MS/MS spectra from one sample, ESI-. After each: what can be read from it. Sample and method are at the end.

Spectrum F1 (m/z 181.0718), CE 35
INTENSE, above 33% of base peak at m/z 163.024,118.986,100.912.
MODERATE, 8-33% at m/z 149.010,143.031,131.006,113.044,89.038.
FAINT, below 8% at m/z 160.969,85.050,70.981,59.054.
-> Tentative composition C6H13O6-. A better scan would help confirm this. Some main peaks are unassigned, so the spectrum may be mixed. Retention 70.4 min.

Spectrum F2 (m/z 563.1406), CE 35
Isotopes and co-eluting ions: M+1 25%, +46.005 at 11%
INTENSE, above 33% of base peak at m/z 269.102 [C13H17O6-].
MODERATE, 8-33% at m/z 431.210.
-> Tentatively Apiin, O=c1cc(-c2ccc(O)cc2)oc2cc(OC3OC(CO)C(O)C(O)C3OC3OCC(O)(CO)C3O)cc(O)c12 or a related isomer (C26H28O14, [M-H]-). Class: Flavonoids. A better scan would help confirm this. Confidence 0.61. Retention 70.5 min.
Possible structures for C26H28O14 [M-H]- (probability): Apiin, O=c1cc(-c2ccc(O)cc2)oc2cc(OC3OC(CO)C(O)C(O)C3OC3OCC(O)(CO)C3O)cc(O)c12: 41% | Ambocin, O=c1c(-c2ccc(O)cc2)coc2cc(OC3OC(COC4OCC(O)(CO)C4O)C(O)C(O)C3O)cc(O)c12: 5% | other: 54%

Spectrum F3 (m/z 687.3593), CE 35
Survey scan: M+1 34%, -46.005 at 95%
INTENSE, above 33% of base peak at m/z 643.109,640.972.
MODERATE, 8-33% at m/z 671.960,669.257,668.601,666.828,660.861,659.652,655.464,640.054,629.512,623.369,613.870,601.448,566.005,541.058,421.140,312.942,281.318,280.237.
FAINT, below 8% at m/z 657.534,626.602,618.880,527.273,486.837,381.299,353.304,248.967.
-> Tentative composition C34H55O14-. Some main peaks are unassigned, so the spectrum may be mixed. Retention 71.0 min.

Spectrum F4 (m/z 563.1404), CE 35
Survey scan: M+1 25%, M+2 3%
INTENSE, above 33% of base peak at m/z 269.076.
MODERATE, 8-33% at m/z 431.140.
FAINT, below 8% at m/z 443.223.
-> The ion is C26H27O14-. A better scan would help confirm this. Some main peaks are unassigned, so the spectrum may be mixed. Retention 71.0 min.

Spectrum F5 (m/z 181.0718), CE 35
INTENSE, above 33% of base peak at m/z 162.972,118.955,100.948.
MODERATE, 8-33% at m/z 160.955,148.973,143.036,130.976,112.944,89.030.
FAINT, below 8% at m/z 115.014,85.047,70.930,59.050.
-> Tentative composition C6H13O6-. Some main peaks are unassigned, so the spectrum may be mixed. The spectrum may be mixed. Retention 71.0 min.

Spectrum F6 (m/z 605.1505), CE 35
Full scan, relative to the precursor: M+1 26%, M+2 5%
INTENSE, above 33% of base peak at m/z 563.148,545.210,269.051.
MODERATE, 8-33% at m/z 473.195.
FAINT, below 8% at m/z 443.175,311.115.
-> Tentative composition C28H29O15-. Some main peaks are unassigned, so the spectrum may be mixed. Retention 71.2 min.

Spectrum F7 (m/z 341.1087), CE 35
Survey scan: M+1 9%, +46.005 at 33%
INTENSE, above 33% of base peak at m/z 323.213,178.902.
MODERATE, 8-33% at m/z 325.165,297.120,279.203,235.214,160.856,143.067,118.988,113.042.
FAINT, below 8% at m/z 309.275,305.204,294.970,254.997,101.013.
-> Tentative composition C12H21O11-. Some main peaks are unassigned, so the spectrum may be mixed. Retention 71.6 min.

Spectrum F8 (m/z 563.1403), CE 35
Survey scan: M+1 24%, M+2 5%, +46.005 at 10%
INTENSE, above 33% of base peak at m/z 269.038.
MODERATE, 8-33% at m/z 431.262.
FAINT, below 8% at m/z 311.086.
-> The ion is C26H27O14-. A better scan would help confirm this. Retention 71.6 min.

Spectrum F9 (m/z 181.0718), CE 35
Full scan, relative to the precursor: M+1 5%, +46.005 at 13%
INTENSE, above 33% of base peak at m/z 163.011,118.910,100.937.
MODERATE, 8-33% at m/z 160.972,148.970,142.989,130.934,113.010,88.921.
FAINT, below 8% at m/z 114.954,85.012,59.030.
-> Tentative composition C6H13O6-. Some main peaks are unassigned, so the spectrum may be mixed. Retention 71.6 min.

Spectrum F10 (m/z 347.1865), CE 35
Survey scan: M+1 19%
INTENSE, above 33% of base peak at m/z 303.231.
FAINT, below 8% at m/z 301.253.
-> Tentative composition C20H27O5-. A better scan would help confirm this. Some main peaks are unassigned, so the spectrum may be mixed. Retention 71.6 min.

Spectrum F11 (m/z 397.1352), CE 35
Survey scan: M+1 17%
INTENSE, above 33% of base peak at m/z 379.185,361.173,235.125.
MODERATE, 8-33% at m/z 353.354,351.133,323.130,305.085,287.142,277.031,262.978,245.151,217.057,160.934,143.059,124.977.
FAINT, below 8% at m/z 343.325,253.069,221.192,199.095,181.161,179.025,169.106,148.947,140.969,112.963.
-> Tentative composition C15H25O12-. A better scan would help confirm this. Some main peaks are unassigned, so the spectrum may be mixed. Retention 72.0 min.

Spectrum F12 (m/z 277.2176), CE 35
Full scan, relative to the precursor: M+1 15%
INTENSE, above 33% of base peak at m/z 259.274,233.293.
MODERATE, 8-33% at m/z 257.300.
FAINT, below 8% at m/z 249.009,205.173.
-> Tentative composition C18H29O2-. A better scan would help confirm this. Some main peaks are unassigned, so the spectrum may be mixed. Retention 72.1 min.

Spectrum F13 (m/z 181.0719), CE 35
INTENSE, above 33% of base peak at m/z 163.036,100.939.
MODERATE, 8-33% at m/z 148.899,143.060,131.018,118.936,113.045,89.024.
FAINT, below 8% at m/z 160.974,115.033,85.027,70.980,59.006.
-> Tentative composition C6H13O6-. A better scan would help confirm this. Some main peaks are unassigned, so the spectrum may be mixed. Retention 72.1 min.

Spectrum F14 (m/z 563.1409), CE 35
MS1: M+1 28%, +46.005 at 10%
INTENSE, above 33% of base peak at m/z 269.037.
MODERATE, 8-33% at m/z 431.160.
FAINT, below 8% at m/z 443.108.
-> Tentative composition C26H27O14-. A better scan would help confirm this. Retention 72.2 min.

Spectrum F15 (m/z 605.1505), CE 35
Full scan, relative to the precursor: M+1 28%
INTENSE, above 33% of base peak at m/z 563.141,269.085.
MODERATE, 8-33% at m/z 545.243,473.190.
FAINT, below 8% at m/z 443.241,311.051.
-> Tentative composition C28H29O15-. A better scan would help confirm this. Retention 72.4 min.

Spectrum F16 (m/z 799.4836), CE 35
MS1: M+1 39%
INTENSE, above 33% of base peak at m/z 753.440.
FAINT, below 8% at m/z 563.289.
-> Tentative composition C42H71O14-. Retention 72.6 min.

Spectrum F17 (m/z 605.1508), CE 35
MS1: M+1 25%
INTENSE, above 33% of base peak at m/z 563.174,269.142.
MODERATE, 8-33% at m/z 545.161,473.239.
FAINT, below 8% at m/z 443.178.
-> Tentative composition C28H29O15-. A better scan would help confirm this. Some main peaks are unassigned, so the spectrum may be mixed. Retention 73.0 min.

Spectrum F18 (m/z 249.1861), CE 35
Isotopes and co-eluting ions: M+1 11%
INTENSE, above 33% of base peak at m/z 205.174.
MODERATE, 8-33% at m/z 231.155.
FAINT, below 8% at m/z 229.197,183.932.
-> The ion is C16H25O2-. A better scan would help confirm this. Some main peaks are unassigned, so the spectrum may be mixed. Retention 73.2 min.

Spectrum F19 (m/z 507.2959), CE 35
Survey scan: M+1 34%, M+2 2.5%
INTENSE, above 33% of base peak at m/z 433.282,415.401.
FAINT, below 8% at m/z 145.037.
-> Tentative composition C28H43O8-. A better scan would help confirm this. Retention 73.2 min.

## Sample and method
Listed for the study as a whole: Petroselinum crispum, blank sample
MS platform: LTQ-FT (Thermo Fisher Scientific)
This injection: tissue: shoot; treatment: greenhouse grown, 15N labeled; organism: Petroselinum crispum; cultivar: Paramount
Title: LC-MS analysis of parsley
Repository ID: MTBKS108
